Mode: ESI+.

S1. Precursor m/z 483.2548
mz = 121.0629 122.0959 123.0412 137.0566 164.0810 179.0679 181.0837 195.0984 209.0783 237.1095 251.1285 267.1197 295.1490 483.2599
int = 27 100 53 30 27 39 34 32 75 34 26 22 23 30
ann = [C6H10NaO+] - - [C6H10NaO2+] - [C8H12NaO3+] [C8H14NaO3+] [C9H16NaO3+] [C9H14NaO4+] [C11H18NaO4+] - [C12H20NaO5+] - [precursor]
ID: Best ion formula, uncertain: C23H40NaO9+. This scan alone may not settle the call. Retention time: 7.9 min.

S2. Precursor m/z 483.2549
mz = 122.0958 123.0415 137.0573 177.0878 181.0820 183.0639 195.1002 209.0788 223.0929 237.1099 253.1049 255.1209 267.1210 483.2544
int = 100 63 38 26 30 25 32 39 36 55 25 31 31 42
ann = - - [C6H10NaO2+] [C9H14NaO2+] [C8H14NaO3+] [C9H11O4+] [C11H15O3+] - [C10H16NaO4+] [C11H18NaO4+] - [C13H19O5+] [C14H19O5+] [precursor]
ID: Best ion formula, uncertain: C23H40NaO9+. This scan alone may not settle the call. Retention time: 7.4 min.

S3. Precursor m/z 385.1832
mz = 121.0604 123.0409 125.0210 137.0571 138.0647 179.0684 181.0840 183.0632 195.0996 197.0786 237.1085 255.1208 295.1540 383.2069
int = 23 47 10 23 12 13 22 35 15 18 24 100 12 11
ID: Best ion formula, uncertain: C17H30NaO8+. Retention time: 7.9 min.

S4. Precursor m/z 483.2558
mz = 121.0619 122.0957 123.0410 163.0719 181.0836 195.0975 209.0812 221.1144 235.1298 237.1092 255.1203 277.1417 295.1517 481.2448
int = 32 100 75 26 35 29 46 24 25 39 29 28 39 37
ann = [C6H10NaO+] - - [C8H12NaO2+] [C8H14NaO3+] [C9H16NaO3+] - [C11H18NaO3+] [C12H20NaO3+] [C11H18NaO4+] [C11H20NaO5+] - [C14H24NaO5+] -
ID: Best ion formula, uncertain: C23H40NaO9+. This scan alone may not settle the call. Retention time: 7.8 min.

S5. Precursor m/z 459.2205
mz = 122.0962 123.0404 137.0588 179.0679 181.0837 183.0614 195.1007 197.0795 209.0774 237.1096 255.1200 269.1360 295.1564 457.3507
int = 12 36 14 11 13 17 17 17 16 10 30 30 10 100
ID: Likely magnesium adduct ion: MgC16H38N3O8Cl+. Retention time: 7.8 min.

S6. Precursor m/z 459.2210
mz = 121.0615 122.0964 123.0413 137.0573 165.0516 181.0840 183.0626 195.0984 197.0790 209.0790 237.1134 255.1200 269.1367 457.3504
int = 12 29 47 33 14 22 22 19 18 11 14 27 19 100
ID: Likely magnesium adduct ion: MgC16H38N3O8Cl+. Retention time: 7.8 min.

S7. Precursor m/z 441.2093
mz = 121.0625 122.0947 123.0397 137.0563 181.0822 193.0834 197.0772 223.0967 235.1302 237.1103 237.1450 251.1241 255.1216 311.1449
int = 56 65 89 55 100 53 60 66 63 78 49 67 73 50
ann = [C6H10NaO+] - - [C6H10NaO2+] [C8H14NaO3+] [C9H14NaO3+] [C8H14NaO4+] [C12H15O4+] [C12H20NaO3+] - [C12H22NaO3+] [C12H20NaO4+] [C13H19O5+] [C14H24NaO6+]
ID: C20H34NaO9+; most likely C20H34O9 as [M+Na]+. No structure assigned. This scan alone may not settle the call. Retention time: 7.6 min.

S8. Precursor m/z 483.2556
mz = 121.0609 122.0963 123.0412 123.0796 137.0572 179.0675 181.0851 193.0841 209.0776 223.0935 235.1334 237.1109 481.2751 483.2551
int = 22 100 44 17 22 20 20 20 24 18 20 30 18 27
ann = - - - - [C6H10NaO2+] [C8H12NaO3+] [C10H13O3+] - [C9H14NaO4+] [C10H16NaO4+] - [C13H17O4+] - [precursor]
ID: Best ion formula, uncertain: C23H40NaO9+. This scan alone may not settle the call. Retention time: 7.8 min.

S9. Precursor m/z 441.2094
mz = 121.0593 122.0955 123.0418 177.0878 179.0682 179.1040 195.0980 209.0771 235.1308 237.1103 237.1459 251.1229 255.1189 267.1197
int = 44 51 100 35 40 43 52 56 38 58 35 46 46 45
ann = - - - [C9H14NaO2+] [C8H12NaO3+] [C9H16NaO2+] [C9H16NaO3+] [C9H14NaO4+] - - [C12H22NaO3+] - [C11H20NaO5+] [C12H20NaO5+]
ID: C20H34NaO9+; most likely C20H34O9 as [M+Na]+. No structure assigned. This scan alone may not settle the call. Retention time: 7.6 min.

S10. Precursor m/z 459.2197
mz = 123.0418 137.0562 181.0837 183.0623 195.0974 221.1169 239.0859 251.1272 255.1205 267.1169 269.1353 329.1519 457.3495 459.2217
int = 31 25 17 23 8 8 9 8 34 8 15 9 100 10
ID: Likely magnesium adduct ion: MgC16H38N3O8Cl+. Retention time: 7.7 min.

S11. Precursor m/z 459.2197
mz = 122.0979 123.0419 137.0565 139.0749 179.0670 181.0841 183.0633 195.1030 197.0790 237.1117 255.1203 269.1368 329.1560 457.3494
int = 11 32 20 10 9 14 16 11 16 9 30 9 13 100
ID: Likely magnesium adduct ion: MgC16H38N3O8Cl+. Retention time: 7.4 min.

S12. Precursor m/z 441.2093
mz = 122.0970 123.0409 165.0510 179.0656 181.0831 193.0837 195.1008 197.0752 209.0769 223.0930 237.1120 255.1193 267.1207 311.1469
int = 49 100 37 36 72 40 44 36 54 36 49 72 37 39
ann = - - [C7H10NaO3+] - [C8H14NaO3+] [C9H14NaO3+] [C11H15O3+] - [C9H14NaO4+] [C10H16NaO4+] [C13H17O4+] [C11H20NaO5+] [C14H19O5+] [C16H23O6+]
ID: C20H34NaO9+; most likely C20H34O9 as [M+Na]+. No structure assigned. This scan alone may not settle the call. Retention time: 7.5 min.

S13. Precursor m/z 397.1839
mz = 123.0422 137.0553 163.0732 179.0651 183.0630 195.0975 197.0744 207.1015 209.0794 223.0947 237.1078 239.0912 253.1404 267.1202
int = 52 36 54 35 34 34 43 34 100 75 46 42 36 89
ann = - - [C8H12NaO2+] - [C7H12NaO4+] - - [C12H15O3+] [C11H13O4+] - - [C12H15O5+] [C12H22NaO4+] [C12H20NaO5+]
ID: C18H30NaO8+; most likely C18H30O8 as [M+Na]+. No structure assigned. This scan alone may not settle the call. Retention time: 7.8 min.

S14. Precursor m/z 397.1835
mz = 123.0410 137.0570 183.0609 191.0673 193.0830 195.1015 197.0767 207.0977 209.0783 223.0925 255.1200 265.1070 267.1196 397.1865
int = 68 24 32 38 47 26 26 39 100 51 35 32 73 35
ann = - [C6H10NaO2+] - [C9H12NaO3+] [C9H14NaO3+] [C11H15O3+] - [C10H16NaO3+] [C9H14NaO4+] [C10H16NaO4+] [C11H20NaO5+] - [C12H20NaO5+] [precursor]
ID: C18H30NaO8+; most likely C18H30O8 as [M+Na]+. No structure assigned. This scan alone may not settle the call. Retention time: 7.9 min.

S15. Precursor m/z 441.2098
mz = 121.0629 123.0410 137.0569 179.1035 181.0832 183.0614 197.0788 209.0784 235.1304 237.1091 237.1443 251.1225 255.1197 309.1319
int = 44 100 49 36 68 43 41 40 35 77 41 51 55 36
ann = [C6H10NaO+] - [C6H10NaO2+] [C9H16NaO2+] [C8H14NaO3+] [C7H12NaO4+] - [C9H14NaO4+] [C12H20NaO3+] [C11H18NaO4+] - - [C11H20NaO5+] -
ID: C20H34NaO9+; most likely C20H34O9 as [M+Na]+. No structure assigned. This scan alone may not settle the call. Retention time: 7.5 min.

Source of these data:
Source: Curreya grandicipis
Acquired on: impact HD
Preparation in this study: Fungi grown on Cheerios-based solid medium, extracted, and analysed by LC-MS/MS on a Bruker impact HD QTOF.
Material: fungal culture extract
Medium: Cheerios-based medium
Project: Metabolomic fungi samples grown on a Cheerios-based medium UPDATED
